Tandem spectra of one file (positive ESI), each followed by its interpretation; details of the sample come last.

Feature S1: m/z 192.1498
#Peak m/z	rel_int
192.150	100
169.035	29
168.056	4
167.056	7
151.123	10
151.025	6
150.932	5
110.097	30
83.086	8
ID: Best ion formula, uncertain: C11H18N3+. tR 15.5 min.

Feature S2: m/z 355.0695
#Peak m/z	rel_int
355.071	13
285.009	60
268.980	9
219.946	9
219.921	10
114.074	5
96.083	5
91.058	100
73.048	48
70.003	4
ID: Likely siloxane background ion. Confidence 0.95. tR 15.5 min.

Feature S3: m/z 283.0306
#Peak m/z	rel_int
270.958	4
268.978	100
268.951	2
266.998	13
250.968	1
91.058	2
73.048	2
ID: Likely inorganic or metal-containing ion. Confidence 0.80. tR 15.5 min.

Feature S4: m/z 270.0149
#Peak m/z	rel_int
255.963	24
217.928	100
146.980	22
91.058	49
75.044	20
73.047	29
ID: Likely siloxane background ion. This scan alone may not settle the call. Confidence 0.93. tR 15.6 min.

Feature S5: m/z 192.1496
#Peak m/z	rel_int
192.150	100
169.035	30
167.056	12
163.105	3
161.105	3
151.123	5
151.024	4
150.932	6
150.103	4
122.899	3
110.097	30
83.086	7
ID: Best ion formula, uncertain: C11H18N3+. tR 15.6 min.

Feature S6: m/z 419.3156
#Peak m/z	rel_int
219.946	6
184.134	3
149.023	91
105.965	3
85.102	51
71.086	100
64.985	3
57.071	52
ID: C26H43O4+; most likely C26H42O4 as [M+H]+. No structure assigned. Class: Benzene and substituted derivatives. Confidence 0.98. tR 15.5 min.
Peaks:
57.071 C4H9+
71.086 C5H11+
85.102 C6H13+
149.023 C8H5O3+
Candidates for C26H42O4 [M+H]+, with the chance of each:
Diisononyl phthalate, CC(C)CCCCCCOC(=O)c1ccccc1C(=O)OCCCCCCC(C)C (30%)
Bis(3,5,5-trimethylhexyl) phthalate, CC(CCOC(=O)c1ccccc1C(=O)OCCC(C)CC(C)(C)C)CC(C)(C)C (5%)
bis(2,4-dimethylheptyl) benzene-1,2-dicarboxylate, CCCC(C)CC(C)COC(=O)c1ccccc1C(=O)OCC(C)CC(C)CCC (3%)
none of these (62%)

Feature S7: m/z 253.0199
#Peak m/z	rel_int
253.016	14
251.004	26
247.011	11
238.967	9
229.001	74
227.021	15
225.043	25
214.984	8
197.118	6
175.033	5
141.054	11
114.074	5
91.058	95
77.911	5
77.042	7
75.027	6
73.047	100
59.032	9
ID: Probably not a sample metabolite as such: iron adduct ion, FeC7H17O4S+. Confidence 0.92. tR 15.6 min.

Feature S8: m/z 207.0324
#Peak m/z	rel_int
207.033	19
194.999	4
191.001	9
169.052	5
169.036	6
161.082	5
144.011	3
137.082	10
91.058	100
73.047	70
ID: Likely metal adduct ion. Confidence 0.89. tR 15.5 min.

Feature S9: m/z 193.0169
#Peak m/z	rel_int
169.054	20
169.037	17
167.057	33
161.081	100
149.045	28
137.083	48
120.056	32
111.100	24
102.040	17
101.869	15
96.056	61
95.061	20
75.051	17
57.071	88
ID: Fragments with one fitting formula: 57.071 C4H9+. No formula scored well. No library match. tR 15.6 min.

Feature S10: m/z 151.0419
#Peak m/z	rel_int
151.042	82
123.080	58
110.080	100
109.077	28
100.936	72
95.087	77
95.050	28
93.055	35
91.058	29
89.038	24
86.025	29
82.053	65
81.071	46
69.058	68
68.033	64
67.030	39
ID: Fragments with one fitting formula: 93.055 C3H9O3+. No formula scored well. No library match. tR 15.5 min.

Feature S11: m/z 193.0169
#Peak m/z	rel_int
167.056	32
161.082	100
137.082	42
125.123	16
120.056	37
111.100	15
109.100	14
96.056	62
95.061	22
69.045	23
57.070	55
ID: Fragments with one fitting formula: 57.070 C4H9+. No formula scored well. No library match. tR 15.5 min.

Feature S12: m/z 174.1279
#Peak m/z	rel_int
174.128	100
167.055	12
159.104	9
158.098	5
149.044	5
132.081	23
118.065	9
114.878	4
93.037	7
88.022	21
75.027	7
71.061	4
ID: Tentatively 2,2,4-Trimethyl-1,2-dihydroquinoline, CC1=CC(C)(C)Nc2ccccc21 (C12H15N, [M+H]+). tR 15.5 min.

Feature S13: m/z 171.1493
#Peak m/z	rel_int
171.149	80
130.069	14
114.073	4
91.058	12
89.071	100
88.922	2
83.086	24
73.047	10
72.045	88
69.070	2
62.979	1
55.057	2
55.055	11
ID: C9H19N2O+; most likely C9H18N2O as [M+H]+. No structure assigned. Confidence 0.89. tR 15.5 min.
Peaks:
55.055 C4H7+ (loss of C5H12N2O)
72.045 C3H6NO+ (loss of C6H13N)
83.086 C6H11+ (loss of C3H8N2O)
89.071 C3H9N2O+ (loss of C6H10)
171.149 precursor
Candidates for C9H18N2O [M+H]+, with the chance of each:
3-Cyclohexyl-1,1-dimethylurea, CN(C)C(=O)NC1CCCCC1 (14%)
none of these (86%)

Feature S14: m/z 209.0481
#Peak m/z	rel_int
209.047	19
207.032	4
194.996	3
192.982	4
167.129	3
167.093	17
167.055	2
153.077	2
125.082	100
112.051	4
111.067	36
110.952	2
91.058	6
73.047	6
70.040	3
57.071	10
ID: Fragments with one fitting formula: 111.067 C4H7N4+. No formula scored well. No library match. tR 15.6 min.

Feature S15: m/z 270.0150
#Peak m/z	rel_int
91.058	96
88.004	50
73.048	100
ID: Likely siloxane background ion. This scan alone may not settle the call. Confidence 0.93. tR 15.5 min.

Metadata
Mass spectrometer: Q Exactive HF
Preparation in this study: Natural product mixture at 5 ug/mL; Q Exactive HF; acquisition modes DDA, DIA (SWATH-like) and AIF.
Run type: standard
Method: data-dependent acquisition (DDA), Q Exactive HF
Material: mixture of natural product standards
Dose: 5 ug/mL
Study: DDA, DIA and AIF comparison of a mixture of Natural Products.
Keywords: DDA MS/MS, DIA, AIF, Natural Products
